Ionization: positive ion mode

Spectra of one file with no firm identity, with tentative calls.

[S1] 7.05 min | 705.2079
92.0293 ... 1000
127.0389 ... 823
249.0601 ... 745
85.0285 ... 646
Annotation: Ion formula probably C26H41O22+. Confidence 0.81.
Peak assignments: 85.0285: C4H5O2+ | 127.0389: C6H7O3+ | 249.0601: C9H13O8+

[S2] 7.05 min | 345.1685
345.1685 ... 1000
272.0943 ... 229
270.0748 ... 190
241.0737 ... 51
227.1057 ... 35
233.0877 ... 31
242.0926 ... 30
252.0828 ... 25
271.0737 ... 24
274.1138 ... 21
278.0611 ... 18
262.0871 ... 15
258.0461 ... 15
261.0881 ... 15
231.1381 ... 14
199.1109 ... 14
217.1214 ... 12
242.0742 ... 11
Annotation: Ion formula probably C20H25O5+. A better scan would help confirm this.

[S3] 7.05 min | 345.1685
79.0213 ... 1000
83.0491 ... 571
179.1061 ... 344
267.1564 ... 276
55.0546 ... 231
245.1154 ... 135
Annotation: Ion formula probably C20H25O5+. A better scan would help confirm this.

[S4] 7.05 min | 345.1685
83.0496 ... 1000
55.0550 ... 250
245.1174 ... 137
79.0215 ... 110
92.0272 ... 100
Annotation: C20H25O5+; most likely C20H24O5 as [M+H]+. No structure assigned. A better scan would help confirm this. Confidence 0.84.
Peak assignments: 55.0550: C4H7+ | 83.0496: C5H7O+ | 245.1174: C15H17O3+

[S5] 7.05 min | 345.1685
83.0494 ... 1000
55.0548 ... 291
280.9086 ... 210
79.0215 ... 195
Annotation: C20H25O5+; most likely C20H24O5 as [M+H]+. No structure assigned. A better scan would help confirm this. Confidence 0.84.
Peak assignments: 55.0548: C4H7+ | 83.0494: C5H7O+

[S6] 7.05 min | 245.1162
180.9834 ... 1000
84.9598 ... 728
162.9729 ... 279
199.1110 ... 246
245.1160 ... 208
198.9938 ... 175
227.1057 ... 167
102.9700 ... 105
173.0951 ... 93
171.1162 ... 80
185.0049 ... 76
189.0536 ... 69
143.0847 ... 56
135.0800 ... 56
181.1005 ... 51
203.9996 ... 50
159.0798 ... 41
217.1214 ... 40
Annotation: Losses from the precursor: H2O to 227.1057, CH2O2 to 199.1110. Fragments with one fitting formula: 135.0800 C9H11O+.

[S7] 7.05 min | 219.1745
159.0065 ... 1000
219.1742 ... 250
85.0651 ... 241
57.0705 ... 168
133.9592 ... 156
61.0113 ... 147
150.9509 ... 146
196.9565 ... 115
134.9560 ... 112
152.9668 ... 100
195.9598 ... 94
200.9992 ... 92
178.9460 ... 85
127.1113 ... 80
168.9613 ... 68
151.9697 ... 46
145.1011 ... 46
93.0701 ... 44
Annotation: Ion formula probably C15H23O+. Another ion of the same compound would help confirm this. Some main peaks are unassigned, so the spectrum may be mixed.

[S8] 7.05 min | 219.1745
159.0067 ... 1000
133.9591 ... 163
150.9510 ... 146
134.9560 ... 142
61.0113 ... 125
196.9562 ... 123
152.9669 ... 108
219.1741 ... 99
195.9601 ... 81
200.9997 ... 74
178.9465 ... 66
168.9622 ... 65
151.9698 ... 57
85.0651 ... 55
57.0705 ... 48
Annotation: Ion formula probably C15H23O+. Another ion of the same compound would help confirm this. Some main peaks are unassigned, so the spectrum may be mixed.

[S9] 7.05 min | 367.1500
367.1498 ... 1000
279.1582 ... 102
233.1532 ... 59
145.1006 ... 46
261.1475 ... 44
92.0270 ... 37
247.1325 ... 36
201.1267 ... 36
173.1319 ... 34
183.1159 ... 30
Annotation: C20H24NaO5+; most likely C20H24O5 as [M+Na]+. No structure assigned. Another ion of the same compound would help confirm this. Confidence 0.80.
Peak assignments: 145.1006: C11H13+ | 173.1319: C13H17+ | 183.1159: C14H15+ | 201.1267: C14H17O+ | 233.1532: C15H21O2+ | 247.1325: C15H19O3+ | 279.1582: C16H23O4+ (loss of C4HNaO) | 367.1498: precursor

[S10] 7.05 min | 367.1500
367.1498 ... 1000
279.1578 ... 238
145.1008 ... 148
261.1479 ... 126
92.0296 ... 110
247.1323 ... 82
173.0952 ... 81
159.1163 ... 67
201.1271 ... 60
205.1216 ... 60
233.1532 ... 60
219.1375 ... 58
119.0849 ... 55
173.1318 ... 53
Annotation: C20H24NaO5+; most likely C20H24O5 as [M+Na]+. No structure assigned. Another ion of the same compound would help confirm this. Confidence 0.79.
Peak assignments: 119.0849: C9H11+ | 145.1008: C11H13+ | 159.1163: C12H15+ | 173.0952: C12H13O+ | 173.1318: C13H17+ | 201.1271: C14H17O+ | 205.1216: C13H17O2+ | 219.1375: C14H19O2+ | 233.1532: C15H21O2+ | 247.1323: C15H19O3+ | 261.1479: C16H21O3+ | 367.1498: precursor

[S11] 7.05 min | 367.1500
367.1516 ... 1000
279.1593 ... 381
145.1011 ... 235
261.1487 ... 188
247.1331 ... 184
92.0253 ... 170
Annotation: C20H24NaO5+; most likely C20H24O5 as [M+Na]+. No structure assigned. Another ion of the same compound would help confirm this. Confidence 0.82.
Peak assignments: 92.0253: C6H4O+• | 145.1011: C11H13+ | 247.1331: C15H19O3+ | 261.1487: C16H21O3+ | 279.1593: C16H23O4+ (loss of C4HNaO) | 367.1516: precursor

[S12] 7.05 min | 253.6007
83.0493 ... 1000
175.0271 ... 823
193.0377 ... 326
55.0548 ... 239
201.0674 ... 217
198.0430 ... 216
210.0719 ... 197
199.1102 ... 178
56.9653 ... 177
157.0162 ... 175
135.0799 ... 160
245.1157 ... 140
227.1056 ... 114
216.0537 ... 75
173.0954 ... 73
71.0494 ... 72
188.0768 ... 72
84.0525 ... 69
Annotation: Not annotated.

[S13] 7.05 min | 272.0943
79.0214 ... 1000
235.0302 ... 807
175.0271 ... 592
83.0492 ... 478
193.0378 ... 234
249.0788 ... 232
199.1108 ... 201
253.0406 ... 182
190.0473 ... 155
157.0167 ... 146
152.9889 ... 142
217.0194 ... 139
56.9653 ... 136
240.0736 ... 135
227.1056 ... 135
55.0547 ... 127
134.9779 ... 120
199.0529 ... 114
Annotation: Fragments with one fitting formula: 83.0492 C5H7O+, 55.0547 C4H7+.

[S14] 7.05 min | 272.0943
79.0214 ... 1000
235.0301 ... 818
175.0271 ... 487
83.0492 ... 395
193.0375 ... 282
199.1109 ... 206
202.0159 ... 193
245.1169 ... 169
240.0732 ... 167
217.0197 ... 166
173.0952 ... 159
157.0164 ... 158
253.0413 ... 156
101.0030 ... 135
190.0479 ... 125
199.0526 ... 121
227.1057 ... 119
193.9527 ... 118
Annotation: Fragments with one fitting formula: 83.0492 C5H7O+.

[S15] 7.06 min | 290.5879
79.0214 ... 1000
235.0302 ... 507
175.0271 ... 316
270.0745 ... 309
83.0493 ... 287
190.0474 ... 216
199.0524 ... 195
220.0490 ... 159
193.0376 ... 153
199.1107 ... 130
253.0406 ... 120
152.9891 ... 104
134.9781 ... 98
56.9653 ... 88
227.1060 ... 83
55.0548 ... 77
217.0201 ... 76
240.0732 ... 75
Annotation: Fragments with one fitting formula: 83.0493 C5H7O+.

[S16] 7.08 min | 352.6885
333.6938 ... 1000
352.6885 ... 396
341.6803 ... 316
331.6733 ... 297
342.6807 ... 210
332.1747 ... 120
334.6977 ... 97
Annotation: Likely inorganic or metal-containing ion. Confidence 0.65.

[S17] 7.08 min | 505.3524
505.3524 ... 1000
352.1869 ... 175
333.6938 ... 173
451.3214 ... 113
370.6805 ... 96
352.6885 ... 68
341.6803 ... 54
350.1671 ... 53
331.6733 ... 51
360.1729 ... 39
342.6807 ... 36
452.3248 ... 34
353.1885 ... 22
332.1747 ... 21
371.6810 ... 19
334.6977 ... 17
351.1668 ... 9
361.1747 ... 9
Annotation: Ion formula probably C30H49O6+.

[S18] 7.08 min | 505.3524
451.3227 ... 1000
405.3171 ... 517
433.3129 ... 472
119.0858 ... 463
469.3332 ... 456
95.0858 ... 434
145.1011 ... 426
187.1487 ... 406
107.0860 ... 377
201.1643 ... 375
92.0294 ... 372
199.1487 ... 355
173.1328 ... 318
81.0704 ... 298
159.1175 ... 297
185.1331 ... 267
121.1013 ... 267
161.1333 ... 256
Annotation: C30H49O6+; most likely C30H48O6 as [M+H]+. No structure assigned. Confidence 0.94.
Peak assignments: 81.0704: C6H9+ | 95.0858: C7H11+ | 107.0860: C8H11+ | 119.0858: C9H11+ | 121.1013: C9H13+ | 145.1011: C11H13+ | 159.1175: C12H15+ | 161.1333: C12H17+ | 173.1328: C13H17+ | 185.1331: C14H17+ | 187.1487: C14H19+ | 199.1487: C15H19+ | 201.1643: C15H21+
Ranked candidates for C30H48O6 [M+H]+: 0.06 Myrianthic acid, CC1CCC2(C(=O)O)CCC3(C)C(=CCC4C5(C)CC(O)C(O)C(C)(CO)C5CCC43C)C2C1(C)O | 0.05 CC1(C)CCC23C(=O)OC4(CCC5C6(C)CC(O)C(O)C(C)(CO)C6CCC5(C)C4(C)CC2O)C3C1 | 0.89 none of these

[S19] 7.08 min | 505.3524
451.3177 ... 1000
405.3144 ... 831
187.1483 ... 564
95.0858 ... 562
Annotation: Composition C30H49O6+; not identified further. Confidence 0.91.
Peak assignments: 95.0858: C7H11+ | 187.1483: C14H19+ | 405.3144: C29H41O+
Ranked candidates for C30H48O6 [M+H]+: 0.11 CC1C(O)CC2(C(=O)O)CCC3(C)C(=CCC4C5(C)CCC(O)C(C)(CO)C5CCC43C)C2C1(C)O | 0.89 none of these

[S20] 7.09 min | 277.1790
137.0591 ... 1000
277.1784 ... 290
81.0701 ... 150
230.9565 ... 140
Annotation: Ion formula probably C17H25O3+. Confidence 0.54.
Peak assignments: 81.0701: C6H9+ | 137.0591: C8H9O2+ | 277.1784: precursor
Ranked candidates for C17H24O3 [M+H]+: 0.34 shogaol, CCCCCC=CC(=O)CCc1ccc(O)c(OC)c1 | 0.66 none of these

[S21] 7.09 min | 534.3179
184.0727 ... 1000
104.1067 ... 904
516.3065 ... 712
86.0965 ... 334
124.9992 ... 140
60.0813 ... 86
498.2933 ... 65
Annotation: Likely the lipid PC 18:2 (C26H48NO8P, [M+H]+). Confidence 0.76.
Peak assignments: 60.0813: C3H10N+ | 86.0965: C5H12N+ | 104.1067: C5H14NO+ | 124.9992: C2H6O4P+ | 184.0727: C5H15NO4P+

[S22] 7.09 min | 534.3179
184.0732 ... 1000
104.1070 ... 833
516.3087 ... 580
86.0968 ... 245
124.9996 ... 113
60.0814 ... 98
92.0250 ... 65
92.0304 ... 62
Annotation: Likely the lipid PC 18:2 (C26H48NO8P, [M+H]+). Confidence 0.87.
Peak assignments: 60.0814: C3H10N+ | 86.0968: C5H12N+ | 104.1070: C5H14NO+ | 124.9996: C2H6O4P+ | 184.0732: C5H15NO4P+ | 516.3087: C26H47NO7P+ (loss of H2O)

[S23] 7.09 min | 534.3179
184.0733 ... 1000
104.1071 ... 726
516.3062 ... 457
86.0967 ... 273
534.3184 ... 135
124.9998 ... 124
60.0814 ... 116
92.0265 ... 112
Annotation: Likely the lipid PC 18:2 (C26H48NO8P, [M+H]+). Confidence 0.76.
Peak assignments: 60.0814: C3H10N+ | 86.0967: C5H12N+ | 104.1071: C5H14NO+ | 124.9998: C2H6O4P+ | 184.0733: C5H15NO4P+ | 534.3184: precursor

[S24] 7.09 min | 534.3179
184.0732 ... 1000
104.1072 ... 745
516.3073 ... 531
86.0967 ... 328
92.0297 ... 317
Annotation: Likely the lipid PC 18:2 (C26H48NO8P, [M+H]+). Confidence 0.81.
Peak assignments: 86.0967: C5H12N+ | 104.1072: C5H14NO+ | 184.0732: C5H15NO4P+ | 516.3073: C26H47NO7P+ (loss of H2O)

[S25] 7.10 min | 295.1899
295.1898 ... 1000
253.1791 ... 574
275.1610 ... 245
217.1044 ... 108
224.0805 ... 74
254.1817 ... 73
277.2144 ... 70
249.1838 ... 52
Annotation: Ion formula probably C17H27O4+. Confidence 0.53.
Peak assignments: 253.1791: C15H25O3+ (loss of C2H2O) | 295.1898: precursor
